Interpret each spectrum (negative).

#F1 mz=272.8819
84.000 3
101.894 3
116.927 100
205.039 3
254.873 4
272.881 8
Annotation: Likely inorganic or metal-containing ion. Eluted at 698 s. Energy setting: 35.

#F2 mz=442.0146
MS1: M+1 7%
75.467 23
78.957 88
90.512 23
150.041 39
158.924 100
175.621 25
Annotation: [M-H]- of C10H15N5O11P2; best candidate, uncertain: Guanosine diphosphate, Nc1nc(=O)c2ncn(C3OC(COP(=O)(O)OP(=O)(O)O)C(O)C3O)c2[nH]1. Much of the strong signal is not assigned to this ion. Eluted at 691 s. Energy setting: 35.

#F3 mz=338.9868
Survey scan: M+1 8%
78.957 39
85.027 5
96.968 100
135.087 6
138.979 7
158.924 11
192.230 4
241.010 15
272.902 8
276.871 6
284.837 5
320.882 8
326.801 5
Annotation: Tentative composition C6H13O12P2-. This spectrum alone may not be enough to confirm it. Much of the strong signal is not assigned to this ion. Eluted at 687 s. Energy setting: 35.

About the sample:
Organism: Homo sapiens
Mass spectrometer: Thermo Q Exactive Orbitrap
Preparation in this study: Cells rinsed in ice-cold ammonium acetate, extracted with 80% methanol, dried, resuspended in water/acetonitrile; ZIC-pHILIC HILIC column, Q-Exactive, polarity switching, MS1 resolution 70,000.
Treatment: IL-2 and IL-15 stimulation
Material: primary NK cells from blood
Time: day 3
Title: Primary human and mouse NK cell metabolomics
